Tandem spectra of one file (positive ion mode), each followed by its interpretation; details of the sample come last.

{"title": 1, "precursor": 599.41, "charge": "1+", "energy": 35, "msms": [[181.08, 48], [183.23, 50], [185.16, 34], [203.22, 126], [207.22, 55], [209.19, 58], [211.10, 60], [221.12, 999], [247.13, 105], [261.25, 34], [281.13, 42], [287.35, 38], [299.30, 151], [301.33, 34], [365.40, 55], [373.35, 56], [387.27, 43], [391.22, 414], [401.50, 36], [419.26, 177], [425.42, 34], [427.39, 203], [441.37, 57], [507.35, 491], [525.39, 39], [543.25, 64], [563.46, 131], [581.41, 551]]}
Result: Tentative composition C40H55O4+. This spectrum alone may not be enough to confirm it. Retention 2487 s.

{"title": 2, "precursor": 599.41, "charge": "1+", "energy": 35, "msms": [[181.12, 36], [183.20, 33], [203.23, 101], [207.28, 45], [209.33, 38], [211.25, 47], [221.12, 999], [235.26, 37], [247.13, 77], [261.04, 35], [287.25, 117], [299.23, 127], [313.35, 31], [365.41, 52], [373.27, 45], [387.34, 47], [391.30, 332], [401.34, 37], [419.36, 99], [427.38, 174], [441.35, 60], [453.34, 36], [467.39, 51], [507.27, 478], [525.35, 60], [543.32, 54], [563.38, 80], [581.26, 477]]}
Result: Tentative composition C40H55O4+. This spectrum alone may not be enough to confirm it. Retention 2467 s.

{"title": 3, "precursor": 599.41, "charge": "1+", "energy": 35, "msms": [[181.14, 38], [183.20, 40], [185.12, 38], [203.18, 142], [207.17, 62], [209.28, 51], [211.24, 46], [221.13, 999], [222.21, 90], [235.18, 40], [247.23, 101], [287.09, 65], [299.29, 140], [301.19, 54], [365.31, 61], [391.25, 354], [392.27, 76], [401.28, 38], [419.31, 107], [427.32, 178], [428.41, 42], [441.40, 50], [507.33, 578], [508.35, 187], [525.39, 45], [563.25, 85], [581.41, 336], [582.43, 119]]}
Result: Tentative composition C40H55O4+. This spectrum alone may not be enough to confirm it. Retention 2455 s.

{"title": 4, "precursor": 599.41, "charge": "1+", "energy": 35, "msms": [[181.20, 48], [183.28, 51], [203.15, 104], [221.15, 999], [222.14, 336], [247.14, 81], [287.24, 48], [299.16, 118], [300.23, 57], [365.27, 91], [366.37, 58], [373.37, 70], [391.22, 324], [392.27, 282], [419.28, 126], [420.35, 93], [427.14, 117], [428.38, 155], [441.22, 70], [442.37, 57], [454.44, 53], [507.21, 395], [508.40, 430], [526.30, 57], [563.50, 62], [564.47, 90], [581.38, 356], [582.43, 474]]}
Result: Tentative composition C40H55O4+. This spectrum alone may not be enough to confirm it. Retention 2451 s.

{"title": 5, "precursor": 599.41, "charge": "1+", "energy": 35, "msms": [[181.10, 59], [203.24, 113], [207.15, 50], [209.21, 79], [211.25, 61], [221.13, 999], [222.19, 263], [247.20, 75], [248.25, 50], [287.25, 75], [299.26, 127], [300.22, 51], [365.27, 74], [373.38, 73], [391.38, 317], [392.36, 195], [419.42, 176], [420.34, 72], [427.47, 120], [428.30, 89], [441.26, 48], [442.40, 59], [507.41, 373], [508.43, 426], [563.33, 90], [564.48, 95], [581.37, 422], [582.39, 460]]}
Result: Tentative composition C40H55O4+. This spectrum alone may not be enough to confirm it. Retention 2453 s.

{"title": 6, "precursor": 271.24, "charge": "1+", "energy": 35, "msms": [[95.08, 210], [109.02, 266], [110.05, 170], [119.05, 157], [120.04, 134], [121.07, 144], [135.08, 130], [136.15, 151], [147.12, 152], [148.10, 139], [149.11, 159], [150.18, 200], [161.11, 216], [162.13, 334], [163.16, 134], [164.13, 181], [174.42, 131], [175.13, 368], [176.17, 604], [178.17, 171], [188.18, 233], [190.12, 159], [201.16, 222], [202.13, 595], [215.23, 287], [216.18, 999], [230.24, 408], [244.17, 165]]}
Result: Tentative composition C20H31+. This spectrum alone may not be enough to confirm it. Retention 2466 s.

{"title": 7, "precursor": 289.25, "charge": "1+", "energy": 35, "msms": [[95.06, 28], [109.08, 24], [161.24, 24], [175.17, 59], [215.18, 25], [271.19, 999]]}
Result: Tentative composition C20H33O+. This spectrum alone may not be enough to confirm it. Retention 2475 s.

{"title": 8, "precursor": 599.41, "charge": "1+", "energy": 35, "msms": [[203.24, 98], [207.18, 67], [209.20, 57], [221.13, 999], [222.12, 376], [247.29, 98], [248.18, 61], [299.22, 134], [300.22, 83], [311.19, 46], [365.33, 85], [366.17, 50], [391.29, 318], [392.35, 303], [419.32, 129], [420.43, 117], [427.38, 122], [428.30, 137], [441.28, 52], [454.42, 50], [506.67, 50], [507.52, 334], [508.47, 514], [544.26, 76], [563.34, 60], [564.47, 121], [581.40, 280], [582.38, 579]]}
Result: Tentative composition C40H55O4+. This spectrum alone may not be enough to confirm it. Retention 2456 s.

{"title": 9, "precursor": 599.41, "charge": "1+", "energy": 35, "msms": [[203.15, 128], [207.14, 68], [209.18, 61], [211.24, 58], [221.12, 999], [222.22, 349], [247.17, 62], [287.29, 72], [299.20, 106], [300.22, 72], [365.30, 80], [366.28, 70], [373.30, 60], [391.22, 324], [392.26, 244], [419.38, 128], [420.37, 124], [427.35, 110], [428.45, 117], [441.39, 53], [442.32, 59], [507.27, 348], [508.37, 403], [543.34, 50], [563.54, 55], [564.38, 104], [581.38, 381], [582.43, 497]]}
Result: Tentative composition C40H55O4+. This spectrum alone may not be enough to confirm it. Retention 2461 s.

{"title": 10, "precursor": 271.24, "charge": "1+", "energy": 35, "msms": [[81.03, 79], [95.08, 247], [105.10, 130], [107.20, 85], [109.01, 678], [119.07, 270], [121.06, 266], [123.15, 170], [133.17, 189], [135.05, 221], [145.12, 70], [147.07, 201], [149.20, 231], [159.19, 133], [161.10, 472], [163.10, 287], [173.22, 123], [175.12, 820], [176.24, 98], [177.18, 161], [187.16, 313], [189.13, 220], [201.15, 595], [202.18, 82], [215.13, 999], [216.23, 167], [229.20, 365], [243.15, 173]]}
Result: Tentative composition C20H31+. This spectrum alone may not be enough to confirm it. Retention 2466 s.

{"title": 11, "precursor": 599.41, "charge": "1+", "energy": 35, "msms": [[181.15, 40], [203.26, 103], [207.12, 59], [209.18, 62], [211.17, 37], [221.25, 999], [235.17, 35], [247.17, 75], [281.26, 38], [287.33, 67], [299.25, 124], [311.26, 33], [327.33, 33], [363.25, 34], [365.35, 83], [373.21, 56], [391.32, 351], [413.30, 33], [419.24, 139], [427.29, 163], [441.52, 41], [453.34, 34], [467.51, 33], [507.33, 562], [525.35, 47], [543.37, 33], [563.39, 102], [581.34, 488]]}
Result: Tentative composition C40H55O4+. This spectrum alone may not be enough to confirm it. Retention 2461 s.

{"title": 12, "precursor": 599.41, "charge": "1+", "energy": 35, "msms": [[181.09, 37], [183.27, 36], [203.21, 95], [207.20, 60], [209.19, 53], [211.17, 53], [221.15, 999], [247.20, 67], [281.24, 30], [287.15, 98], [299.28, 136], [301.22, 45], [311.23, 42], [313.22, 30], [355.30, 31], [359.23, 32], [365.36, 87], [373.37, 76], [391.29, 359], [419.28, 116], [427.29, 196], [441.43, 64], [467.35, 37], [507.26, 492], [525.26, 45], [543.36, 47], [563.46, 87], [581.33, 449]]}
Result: Tentative composition C40H55O4+. This spectrum alone may not be enough to confirm it. Retention 2463 s.

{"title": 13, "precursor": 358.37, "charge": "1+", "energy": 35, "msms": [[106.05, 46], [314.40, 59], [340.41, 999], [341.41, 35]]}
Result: Tentative composition C22H48NO2+. This spectrum alone may not be enough to confirm it. Retention 2487 s.

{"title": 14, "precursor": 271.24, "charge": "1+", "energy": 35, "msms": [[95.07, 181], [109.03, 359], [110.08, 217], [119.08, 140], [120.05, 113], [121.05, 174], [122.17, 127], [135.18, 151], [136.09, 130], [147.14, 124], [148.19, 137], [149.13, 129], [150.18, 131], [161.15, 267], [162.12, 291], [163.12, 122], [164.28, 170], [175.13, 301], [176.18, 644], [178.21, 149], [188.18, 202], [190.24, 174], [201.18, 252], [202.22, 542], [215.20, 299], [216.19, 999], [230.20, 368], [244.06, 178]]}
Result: Tentative composition C20H31+. This spectrum alone may not be enough to confirm it. Retention 2472 s.

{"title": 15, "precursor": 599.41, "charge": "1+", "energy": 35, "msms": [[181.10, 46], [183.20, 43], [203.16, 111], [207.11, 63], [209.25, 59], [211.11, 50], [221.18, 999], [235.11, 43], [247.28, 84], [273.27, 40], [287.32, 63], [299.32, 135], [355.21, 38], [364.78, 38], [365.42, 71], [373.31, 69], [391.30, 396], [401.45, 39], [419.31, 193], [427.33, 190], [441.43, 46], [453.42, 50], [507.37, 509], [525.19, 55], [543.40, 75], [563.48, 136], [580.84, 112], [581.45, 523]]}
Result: Tentative composition C40H55O4+. This spectrum alone may not be enough to confirm it. (p = 0.63). Retention 2486 s.

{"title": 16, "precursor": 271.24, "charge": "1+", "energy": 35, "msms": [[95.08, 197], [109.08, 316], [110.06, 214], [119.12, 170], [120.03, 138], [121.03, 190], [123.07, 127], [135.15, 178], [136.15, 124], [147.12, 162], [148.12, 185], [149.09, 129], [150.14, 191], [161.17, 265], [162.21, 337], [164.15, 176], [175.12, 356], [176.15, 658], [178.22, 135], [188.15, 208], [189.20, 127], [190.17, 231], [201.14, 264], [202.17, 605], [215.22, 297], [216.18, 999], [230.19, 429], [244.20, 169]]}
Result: Tentative composition C20H31+. This spectrum alone may not be enough to confirm it. Retention 2474 s.

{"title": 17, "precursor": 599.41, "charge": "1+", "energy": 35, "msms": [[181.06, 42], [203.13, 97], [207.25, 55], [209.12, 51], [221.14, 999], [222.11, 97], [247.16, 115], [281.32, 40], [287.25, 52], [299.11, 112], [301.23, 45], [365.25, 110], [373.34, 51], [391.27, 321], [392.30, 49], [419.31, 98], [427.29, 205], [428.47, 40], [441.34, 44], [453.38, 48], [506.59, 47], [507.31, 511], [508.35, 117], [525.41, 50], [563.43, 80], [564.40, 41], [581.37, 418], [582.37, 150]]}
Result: Tentative composition C40H55O4+. This spectrum alone may not be enough to confirm it. Retention 2453 s.

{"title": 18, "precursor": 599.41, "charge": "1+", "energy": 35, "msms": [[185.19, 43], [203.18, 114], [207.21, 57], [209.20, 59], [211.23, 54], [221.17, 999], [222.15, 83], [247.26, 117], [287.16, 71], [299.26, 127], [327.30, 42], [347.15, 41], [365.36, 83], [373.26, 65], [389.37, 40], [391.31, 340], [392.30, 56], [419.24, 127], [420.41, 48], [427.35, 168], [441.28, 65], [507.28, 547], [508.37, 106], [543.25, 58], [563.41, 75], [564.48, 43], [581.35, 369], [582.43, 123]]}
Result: Tentative composition C40H55O4+. This spectrum alone may not be enough to confirm it. Retention 2451 s.

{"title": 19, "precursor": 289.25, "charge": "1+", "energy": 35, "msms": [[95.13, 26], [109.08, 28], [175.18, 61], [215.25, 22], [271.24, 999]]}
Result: Tentative composition C20H33O+. This spectrum alone may not be enough to confirm it. Retention 2467 s.

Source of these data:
Listed for the study as a whole: Physcomitrium patens, blank sample
MS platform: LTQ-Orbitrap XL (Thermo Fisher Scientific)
Sample metadata: strain: Gransden; organism: Physcomitrium patens; tissue: gametophore
Dataset: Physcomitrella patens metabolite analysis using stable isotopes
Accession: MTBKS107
